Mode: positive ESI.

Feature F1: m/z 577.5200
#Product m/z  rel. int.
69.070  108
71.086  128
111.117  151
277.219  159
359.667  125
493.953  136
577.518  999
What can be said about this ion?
Ion formula probably C37H69O4+.

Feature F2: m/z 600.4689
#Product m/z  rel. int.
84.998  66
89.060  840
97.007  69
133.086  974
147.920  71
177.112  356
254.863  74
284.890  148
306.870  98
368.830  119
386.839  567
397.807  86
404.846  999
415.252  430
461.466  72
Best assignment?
Ion formula C30H66NO10+; adduct and structure open. This scan alone may not settle the call.

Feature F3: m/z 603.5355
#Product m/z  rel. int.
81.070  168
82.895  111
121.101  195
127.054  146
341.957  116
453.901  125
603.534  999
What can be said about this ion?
Ion formula probably C39H71O4+. Likely class: Glycerolipids.
Fragment ions: 81.070 C6H9+; 121.101 C9H13+; 127.054 C10H7+; 603.534 precursor

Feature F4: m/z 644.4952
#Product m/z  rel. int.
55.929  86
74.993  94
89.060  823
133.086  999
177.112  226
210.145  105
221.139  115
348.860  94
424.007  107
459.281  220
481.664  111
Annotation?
Likely formula C32H66O11 ([M+NH4]+, ion C32H70NO11+). Likely class: Organooxygen compounds.
Fragment ions: 89.060 C4H9O2+; 133.086 C6H13O3+; 177.112 C8H17O4+; 221.139 C10H21O5+; 459.281 C20H43O11+
Candidates for C32H66O11 [M+NH4]+, with the chance of each: CCCCCCCCCCCCOCCOCCOCCOCCOCCOCCOCCOCCOCCOCCO (0.37); CC(C)CC(C)CC(CC(C)C)OCCOCCOCCOCCOCCOCCOCCOCCOCCOCCO (0.06); CCCCCCCCCCC(C)OCCOCCOCCOCCOCCOCCOCCOCCOCCOCCO (in silico) (0.04); not listed (0.53)

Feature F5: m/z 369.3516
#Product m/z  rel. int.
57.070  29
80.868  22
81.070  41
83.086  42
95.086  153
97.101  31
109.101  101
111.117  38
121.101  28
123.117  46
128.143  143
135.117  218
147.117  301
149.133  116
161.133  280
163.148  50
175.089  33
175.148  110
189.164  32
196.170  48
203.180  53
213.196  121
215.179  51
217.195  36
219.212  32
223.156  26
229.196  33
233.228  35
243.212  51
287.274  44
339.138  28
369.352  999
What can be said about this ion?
[M+H-H2O]+ of C27H46O; a weak lead is Cholesterol, CC(C)CCCC(C)C1CCC2C3CC=C4CC(O)CCC4(C)C3CCC12C or something close to it. Likely class: Steroids and steroid derivatives.
Fragment ions: 57.070 C4H9+; 81.070 C6H9+; 83.086 C6H11+; 95.086 C7H11+; 97.101 C7H13+; 109.101 C8H13+; 111.117 C8H15+; 121.101 C9H13+; 123.117 C9H15+; 135.117 C10H15+; 147.117 C11H15+; 149.133 C11H17+; 161.133 C12H17+; 163.148 C12H19+; 175.148 C13H19+; 189.164 C14H21+; 203.180 C15H23+; 215.179 C16H23+; 217.195 C16H25+; 219.212 C16H27+; 287.274 C21H35+; 369.352 precursor
Candidates, with the chance of each: Cholesterol, CC(C)CCCC(C)C1CCC2C3CC=C4CC(O)CCC4(C)C3CCC12C as [M+H-H2O]+ (0.25); 5-beta-cholestan-3-beta,6-beta-diol, CC(C)CCCC(C)C1CCC2C3CC(O)C4CC(O)CCC4(C)C3CCC12C as [M+H-2H2O]+ (0.07); 5alpha-Hydroxycholesterol, CC(C)CCCC(C)C1CCC2C3CCC4(O)CC(O)CCC4(C)C3CCC12C as [M+H-2H2O]+ (0.05); CCCCCCC(C)C1CCC2C3CC=C4CC(O)CCC4(C)C3CCC12C as [M+H-H2O]+ (0.04); 5beta-cholestane-3alpha,7alpha-diol, CC(C)CCCC(C)C1CCC2C3C(O)CC4CC(O)CCC4(C)C3CCC12C as [M+H-2H2O]+ (0.04); not listed (0.55)

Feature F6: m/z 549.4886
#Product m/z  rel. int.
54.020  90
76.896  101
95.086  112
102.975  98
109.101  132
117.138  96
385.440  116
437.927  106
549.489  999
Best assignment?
Ion formula probably C35H65O4+.

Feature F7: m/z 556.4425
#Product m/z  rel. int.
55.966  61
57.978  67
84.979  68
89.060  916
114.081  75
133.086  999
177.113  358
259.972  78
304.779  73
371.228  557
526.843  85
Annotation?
Likely Octaethylene glycol monododecyl ether, CCCCCCCCCCCCOCCOCCOCCOCCOCCOCCOCCOCCO or a close isomer (C28H58O9, [M+NH4]+).
Fragment ions: 89.060 C4H9O2+; 133.086 C6H13O3+; 177.113 C8H17O4+; 371.228 C16H35O9+
Candidates for C28H58O9 [M+NH4]+, with the chance of each: Octaethylene glycol monododecyl ether, CCCCCCCCCCCCOCCOCCOCCOCCOCCOCCOCCOCCO (0.74); not listed (0.26)

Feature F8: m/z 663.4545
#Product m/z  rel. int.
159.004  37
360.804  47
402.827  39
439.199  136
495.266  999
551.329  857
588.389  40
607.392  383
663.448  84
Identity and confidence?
Likely Tris(2,4-di-tert-butylphenyl)phosphate, CC(C)(C)c1ccc(OP(=O)(Oc2ccc(C(C)(C)C)cc2C(C)(C)C)Oc2ccc(C(C)(C)C)cc2C(C)(C)C)c(C(C)(C)C)c1 (C42H63O4P, [M+H]+). Likely class: Organic phosphoric acids and derivatives.
Fragment ions: 495.266 C30H40O4P+; 551.329 C34H48O4P+; 607.392 C38H56O4P+; 663.448 precursor
Candidates for C42H63O4P [M+H]+, with the chance of each: Tris(2,4-di-tert-butylphenyl)phosphate, CC(C)(C)c1ccc(OP(=O)(Oc2ccc(C(C)(C)C)cc2C(C)(C)C)Oc2ccc(C(C)(C)C)cc2C(C)(C)C)c(C(C)(C)C)c1 (0.80); tris(3,5-ditert-butylphenyl) phosphate, CC(C)(C)c1cc(OP(=O)(Oc2cc(C(C)(C)C)cc(C(C)(C)C)c2)Oc2cc(C(C)(C)C)cc(C(C)(C)C)c2)cc(C(C)(C)C)c1 (0.04); not listed (0.16)

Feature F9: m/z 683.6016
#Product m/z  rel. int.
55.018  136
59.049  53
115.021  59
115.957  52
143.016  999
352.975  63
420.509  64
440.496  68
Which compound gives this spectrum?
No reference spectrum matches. No formula scored well. Fragments with one fitting formula: 59.049 C3H7O+, 55.018 C3H3O+.

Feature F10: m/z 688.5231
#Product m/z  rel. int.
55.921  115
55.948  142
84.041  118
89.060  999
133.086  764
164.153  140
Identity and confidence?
Likely formula C34H70O12 ([M+NH4]+, ion C34H74NO12+).
Fragment ions: 89.060 C4H9O2+; 133.086 C6H13O3+

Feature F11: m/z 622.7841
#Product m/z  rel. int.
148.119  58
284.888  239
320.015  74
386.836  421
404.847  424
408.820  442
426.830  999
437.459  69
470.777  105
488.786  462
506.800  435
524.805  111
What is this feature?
Reads as inorganic or metal-containing ion.

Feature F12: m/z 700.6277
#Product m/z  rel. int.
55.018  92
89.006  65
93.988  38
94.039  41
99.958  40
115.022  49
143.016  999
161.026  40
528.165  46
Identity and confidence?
Ion formula probably C42H86NO4S+.
Fragment ions: 55.018 C3H3O+; 89.006 C3H5OS+; 115.022 C5H7OS+; 143.016 C6H7O2S+; 161.026 C6H9O3S+
Candidates for C42H82O4S [M+NH4]+, with the chance of each: CC(C)CCCCCCCCCCCCCCCOC(=O)CCSCCC(=O)OCCCCCCCCCCCCCCCC(C)C (0.20); octadecyl 3-(3-octadecoxy-3-oxopropyl)sulfanylpropanoate, CCCCCCCCCCCCCCCCCCOC(=O)CCSCCC(=O)OCCCCCCCCCCCCCCCCCC (0.11); CCCCCCCCC(CCCCCCCC)COC(=O)CCSCCC(=O)OCC(CCCCCCCC)CCCCCCCC (0.07); not listed (0.62)

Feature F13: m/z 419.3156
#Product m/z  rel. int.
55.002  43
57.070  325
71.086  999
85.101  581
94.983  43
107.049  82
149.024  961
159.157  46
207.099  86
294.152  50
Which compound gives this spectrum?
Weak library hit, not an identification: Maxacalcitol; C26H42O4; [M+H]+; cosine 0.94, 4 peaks. Formula candidates: C26H43O4+ (76% of fragment height). If right, neutral C26H42O4, [M+H]+. Assuming C26H43O4+: main product ions: 149.024 C8H5O3+, 107.049 C7H7O+, 85.101 C6H13+, 71.086 C5H11+, 57.070 C4H9+.

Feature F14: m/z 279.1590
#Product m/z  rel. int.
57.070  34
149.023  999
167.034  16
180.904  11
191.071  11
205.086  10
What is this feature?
[M+H]+ of C16H22O4; best candidate, uncertain: MEHP, CCCCC(CC)COC(=O)c1ccccc1C(=O)O. Likely class: Benzene and substituted derivatives.
Fragment ions: 149.023 C8H5O3+
Candidates for C16H22O4 [M+H]+, with the chance of each: MEHP, CCCCC(CC)COC(=O)c1ccccc1C(=O)O (0.65); Octyl hydrogen phthalate, CCCCCCCCOC(=O)c1ccccc1C(=O)O (0.04); not listed (0.31)

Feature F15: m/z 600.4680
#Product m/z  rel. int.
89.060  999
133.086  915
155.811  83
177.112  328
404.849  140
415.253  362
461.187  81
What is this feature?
Likely Polidocanol, CCCCCCCCCCCCOCCOCCOCCOCCOCCOCCOCCOCCOCCO or a close isomer (C30H62O10, [M+NH4]+). Likely class: Organooxygen compounds.
Fragment ions: 89.060 C4H9O2+; 133.086 C6H13O3+; 177.112 C8H17O4+; 415.253 C18H39O10+
Candidates for C30H62O10 [M+NH4]+, with the chance of each: Polidocanol, CCCCCCCCCCCCOCCOCCOCCOCCOCCOCCOCCOCCOCCO (0.84); not listed (0.16)

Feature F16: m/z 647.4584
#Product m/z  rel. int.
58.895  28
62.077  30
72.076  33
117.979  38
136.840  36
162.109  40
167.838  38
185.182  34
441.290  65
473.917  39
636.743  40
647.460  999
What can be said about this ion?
Ion formula probably C42H64O3P+. This scan alone may not settle the call.

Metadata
Species: Homo sapiens
Acquired on: Thermo Q Exactive Orbitrap
Material: LNCaP AI cells
Strain: LNCaP AI
Extract: butanol-methanol (1:1)
Method: positive polarity, reversed-phase C18
Sample: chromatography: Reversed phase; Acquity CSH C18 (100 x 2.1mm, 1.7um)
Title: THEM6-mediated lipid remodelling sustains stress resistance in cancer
